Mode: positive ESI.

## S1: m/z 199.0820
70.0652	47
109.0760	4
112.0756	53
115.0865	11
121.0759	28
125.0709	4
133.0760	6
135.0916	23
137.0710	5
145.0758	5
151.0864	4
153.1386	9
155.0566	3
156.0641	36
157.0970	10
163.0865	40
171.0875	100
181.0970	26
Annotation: Precursor loses CO to 171.0875. Small ions: 171.0875 C6H11N4O2+, 145.0758 C9H9N2+, 133.0760 C8H9N2+, 121.0759 C7H9N2+, 115.0865 C5H11N2O+, 70.0652 C4H8N+. Possible markers: 70.0652 (proline immonium). Formula candidates: C7H11N4O3+ 0.36. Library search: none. Energy setting: 30.

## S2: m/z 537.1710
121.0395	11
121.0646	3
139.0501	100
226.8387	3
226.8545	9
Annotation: Formula candidates: C24H29N2O12+ 0.66. Assuming C24H29N2O12+: main product ions: 139.0501 C6H7N2O2+, 121.0395 C6H5N2O+. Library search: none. Energy setting: 30.

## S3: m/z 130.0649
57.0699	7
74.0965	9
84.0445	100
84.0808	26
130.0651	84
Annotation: Ion formula probably C9H8N+. The call may need more than this one scan. Energy setting: 30.

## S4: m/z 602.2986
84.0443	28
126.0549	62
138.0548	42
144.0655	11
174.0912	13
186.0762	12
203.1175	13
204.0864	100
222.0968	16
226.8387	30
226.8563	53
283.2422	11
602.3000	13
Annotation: Small ions: 144.0655 C6H10NO3+, 138.0548 C7H8NO2+, 126.0549 C6H8NO2+, 84.0443 C4H6NO+. Possible markers: 84.0443 (glutamate or glutamine fragment). No formula scored well. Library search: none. Energy setting: 30.

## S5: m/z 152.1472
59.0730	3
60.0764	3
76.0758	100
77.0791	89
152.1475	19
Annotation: Composition C6H19N2O2+; not identified further. What was isolated is the M+1 isotope of that ion. Confidence 0.98. Energy setting: 30.

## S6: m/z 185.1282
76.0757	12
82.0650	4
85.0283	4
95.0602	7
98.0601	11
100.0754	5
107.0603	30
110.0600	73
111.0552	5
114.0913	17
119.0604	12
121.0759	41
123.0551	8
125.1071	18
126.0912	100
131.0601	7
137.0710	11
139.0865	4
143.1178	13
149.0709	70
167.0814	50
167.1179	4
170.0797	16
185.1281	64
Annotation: Likely formula C9H16N2O2 ([M+H]+, ion C9H17N2O2+). Confidence 0.70. Energy setting: 30.
Chance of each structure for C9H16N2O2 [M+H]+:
- N-[3-(2-oxopyrrolidin-1-yl)propyl]acetamide, CC(=O)NCCCN1CCCC1=O: 25%
- other: 75%
Annotated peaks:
- 76.0757: C3H10NO+ (C6H7NO lost)
- 82.0650: C5H8N+ (C4H9NO2 lost)
- 85.0283: C4H5O2+ (C5H12N2 lost)
- 95.0602: C5H7N2+ (C4H10O2 lost)
- 98.0601: C5H8NO+ (C4H9NO lost)
- 100.0754: C5H10NO+ (C4H7NO lost)
- 107.0603: C6H7N2+ (C3H10O2 lost)
- 110.0600: C6H8NO+ (C3H9NO lost)
- 111.0552: C5H7N2O+ (C4H10O lost)
- 114.0913: C6H12NO+ (C3H5NO lost)
- 119.0604: C7H7N2+ (C2H10O2 lost)
- 121.0759: C7H9N2+ (C2H8O2 lost)
- 123.0551: C6H7N2O+ (C3H10O lost)
- 125.1071: C7H13N2+ (C2H4O2 lost)
- 126.0912: C7H12NO+ (C2H5NO lost)
- 137.0710: C7H9N2O+ (C2H8O lost)
- 143.1178: C7H15N2O+ (C2H2O lost)
- 185.1281: C9H17N2O2+ (precursor)

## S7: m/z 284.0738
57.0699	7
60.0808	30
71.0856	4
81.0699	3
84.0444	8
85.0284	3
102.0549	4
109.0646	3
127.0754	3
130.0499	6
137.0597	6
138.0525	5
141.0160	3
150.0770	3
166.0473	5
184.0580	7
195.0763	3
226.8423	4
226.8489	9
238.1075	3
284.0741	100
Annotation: Ion formula probably C10H15NNaO7+. This ion alone may not settle the call. Confidence 0.70. Energy setting: 30.
Annotated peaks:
- 57.0699: C4H9+
- 60.0808: C3H10N+
- 71.0856: C5H11+
- 81.0699: C6H9+
- 84.0444: C4H6NO+
- 85.0284: C4H5O2+ (C6H10NNaO5 lost)
- 102.0549: C4H8NO2+ (C6H7NaO5 lost)
- 109.0646: C7H9O+ (C3H6NNaO6 lost)
- 127.0754: C7H11O2+ (C3H4NNaO5 lost)
- 130.0499: C5H8NO3+ (C5H7NaO4 lost)
- 137.0597: C8H9O2+ (C2H6NNaO5 lost)
- 138.0525: C5H9NNaO2+ (C5H6O5 lost)
- 141.0160: C4H6NaO4+ (C6H9NO3 lost)
- 150.0770: C5H12NO4+ (C5H3NaO3 lost)
- 166.0473: C6H9NNaO3+ (C4H6O4 lost)
- 184.0580: C6H11NNaO4+ (C4H4O3 lost)
- 284.0741: C10H15NNaO7+ (precursor)

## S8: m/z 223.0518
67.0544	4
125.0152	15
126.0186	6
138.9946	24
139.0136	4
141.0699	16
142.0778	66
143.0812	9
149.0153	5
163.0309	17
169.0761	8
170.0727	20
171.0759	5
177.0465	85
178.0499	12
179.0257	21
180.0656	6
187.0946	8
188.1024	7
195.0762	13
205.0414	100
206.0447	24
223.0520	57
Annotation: Likely formula C12H11ClO2 ([M+H]+, ion C12H12ClO2+). Confidence 0.73. Energy setting: 30.
Chance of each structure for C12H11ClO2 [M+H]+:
- 4-(4-chlorophenyl)cyclohexane-1,2-dione, O=C1CCC(c2ccc(Cl)cc2)CC1=O: 8%
- 2-(4-chlorophenyl)-4-methyl-2,3-dihydropyran-6-one, CC1=CC(=O)OC(c2ccc(Cl)cc2)C1: 5%
- other: 87%
Annotated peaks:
- 67.0544: C5H7+ (C7H5ClO2 lost)
- 125.0152: C7H6Cl+ (C5H6O2 lost)
- 138.9946: C7H4ClO+ (C5H8O lost)
- 141.0699: C11H9+ (CH3ClO2 lost)
- 142.0778: C11H10+•
- 149.0153: C9H6Cl+ (C3H6O2 lost)
- 163.0309: C10H8Cl+ (C2H4O2 lost)
- 170.0727: C12H10O+•
- 177.0465: C11H10Cl+ (CH2O2 lost)
- 179.0257: C10H8ClO+ (C2H4O lost)
- 205.0414: C12H10ClO+ (H2O lost)
- 223.0520: C12H12ClO2+ (precursor)

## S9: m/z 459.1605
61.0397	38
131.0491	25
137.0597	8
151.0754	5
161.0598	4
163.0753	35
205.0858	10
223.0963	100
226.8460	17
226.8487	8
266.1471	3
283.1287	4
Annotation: Formula candidates: C19H27N2O11+ 0.85. The first would be C19H26N2O11 as [M+H]+. Assuming C19H27N2O11+: fragment formulas: 283.1287 C13H19N2O5+, 223.0963 C12H15O4+, 205.0858 C12H13O3+, 163.0753 C10H11O2+, 151.0754 C9H11O2+, 137.0597 C8H9O2+, 131.0491 C9H7O+. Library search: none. Energy setting: 30.

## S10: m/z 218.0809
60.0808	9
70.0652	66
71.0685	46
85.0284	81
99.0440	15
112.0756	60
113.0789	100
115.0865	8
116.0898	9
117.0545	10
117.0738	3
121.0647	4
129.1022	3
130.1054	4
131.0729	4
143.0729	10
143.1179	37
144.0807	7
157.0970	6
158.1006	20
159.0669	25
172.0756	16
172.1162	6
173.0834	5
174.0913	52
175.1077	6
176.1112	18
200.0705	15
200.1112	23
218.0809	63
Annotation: Ion formula probably C12H12NO3+. Energy setting: 30.

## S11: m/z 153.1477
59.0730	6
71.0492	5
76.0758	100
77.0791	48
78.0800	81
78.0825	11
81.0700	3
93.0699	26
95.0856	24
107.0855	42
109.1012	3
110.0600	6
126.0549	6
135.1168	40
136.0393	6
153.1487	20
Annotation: No formula scored well. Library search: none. Energy setting: 30.

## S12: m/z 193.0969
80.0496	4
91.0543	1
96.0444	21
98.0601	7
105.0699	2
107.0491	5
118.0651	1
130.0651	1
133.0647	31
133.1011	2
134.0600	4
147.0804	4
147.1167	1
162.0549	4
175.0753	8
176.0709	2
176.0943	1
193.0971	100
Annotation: Tentatively cotinine N-oxide, CN1C(=O)CCC1c1ccc[n+]([O-])c1 (C10H12N2O2, [M+H]+). Confidence 0.65. Energy setting: 30.
Chance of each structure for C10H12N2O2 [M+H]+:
- cotinine N-oxide, CN1C(=O)CCC1c1ccc[n+]([O-])c1: 65%
- 3-Hydroxycotinine, CN1C(=O)C(O)CC1c1cccnc1: 11%
- 5'-hydroxycotinine, CN1C(=O)CCC1(O)c1cccnc1: 4%
- 1-methyl-5-(1-oxidopyridin-1-ium-2-yl)pyrrolidin-2-one, CN1C(=O)CCC1c1cccc[n+]1[O-]: 3%
- other: 17%
Annotated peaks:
- 80.0496: C5H6N+ (C5H7NO2 lost)
- 96.0444: C5H6NO+ (C5H7NO lost)
- 98.0601: C5H8NO+ (C5H5NO lost)
- 105.0699: C8H9+ (C2H4N2O2 lost)
- 107.0491: C7H7O+ (C3H6N2O lost)
- 118.0651: C8H8N+ (C2H5NO2 lost)
- 130.0651: C9H8N+ (CH5NO2 lost)
- 133.0647: C9H9O+ (CH4N2O lost)
- 134.0600: C8H8NO+ (C2H5NO lost)
- 162.0549: C9H8NO2+ (CH5N lost)
- 176.0709: C10H10NO2+ (NH3 lost)
- 193.0971: C10H13N2O2+ (precursor)

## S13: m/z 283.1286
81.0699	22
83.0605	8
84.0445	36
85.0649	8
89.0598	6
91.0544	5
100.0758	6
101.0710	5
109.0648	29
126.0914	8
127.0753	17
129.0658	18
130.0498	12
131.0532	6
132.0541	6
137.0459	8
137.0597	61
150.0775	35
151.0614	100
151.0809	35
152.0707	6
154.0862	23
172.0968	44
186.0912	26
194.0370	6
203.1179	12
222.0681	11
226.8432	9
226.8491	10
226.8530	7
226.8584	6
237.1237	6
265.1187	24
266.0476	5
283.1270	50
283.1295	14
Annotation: Composition C13H19N2O5+; not identified further. This ion alone may not settle the call. Confidence 0.95. Energy setting: 30.
Annotated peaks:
- 81.0699: C6H9+
- 83.0605: C4H7N2+
- 84.0445: C4H6NO+ (C9H13NO4 lost)
- 85.0649: C5H9O+ (C8H10N2O4 lost)
- 89.0598: C4H9O2+ (C9H10N2O3 lost)
- 91.0544: C7H7+ (C6H12N2O5 lost)
- 100.0758: C5H10NO+ (C8H9NO4 lost)
- 101.0710: C4H9N2O+ (C9H10O4 lost)
- 109.0648: C7H9O+ (C6H10N2O4 lost)
- 126.0914: C7H12NO+ (C6H7NO4 lost)
- 127.0753: C7H11O2+ (C6H8N2O3 lost)
- 129.0658: C5H9N2O2+ (C8H10O3 lost)
- 130.0498: C5H8NO3+ (C8H11NO2 lost)
- 137.0597: C8H9O2+ (C5H10N2O3 lost)
- 152.0707: C8H10NO2+ (C5H9NO3 lost)
- 154.0862: C8H12NO2+ (C5H7NO3 lost)
- 172.0968: C8H14NO3+ (C5H5NO2 lost)
- 186.0912: C12H12NO+ (CH7NO4 lost)
- 203.1179: C12H15N2O+ (CH4O4 lost)
- 237.1237: C12H17N2O3+ (CH2O2 lost)
- 265.1187: C13H17N2O4+ (H2O lost)
- 283.1270: C13H19N2O5+ (precursor)
- 283.1295: C13H19N2O5+ (precursor)

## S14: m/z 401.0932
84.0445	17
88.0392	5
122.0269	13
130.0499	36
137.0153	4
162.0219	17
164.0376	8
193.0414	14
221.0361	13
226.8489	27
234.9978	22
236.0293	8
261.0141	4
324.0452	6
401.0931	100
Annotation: Small ions: 130.0499 C5H8NO3+, 88.0392 C3H6NO2+, 84.0445 C4H6NO+. Possible markers: 84.0445 (glutamate or glutamine fragment). No formula scored well. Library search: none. Energy setting: 30.

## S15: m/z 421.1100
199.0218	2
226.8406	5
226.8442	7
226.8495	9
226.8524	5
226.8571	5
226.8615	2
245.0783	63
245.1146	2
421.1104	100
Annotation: Precursor loses C6H8O6 to 245.0783. Formula candidates: C18H22NaO10+ 0.19. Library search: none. Energy setting: 30.

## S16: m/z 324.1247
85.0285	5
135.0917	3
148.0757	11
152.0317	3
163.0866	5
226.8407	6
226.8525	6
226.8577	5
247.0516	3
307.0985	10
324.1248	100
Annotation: Ion formula probably C13H20N2NaO6+. What was isolated is the M+1 isotope of that ion. Energy setting: 30.
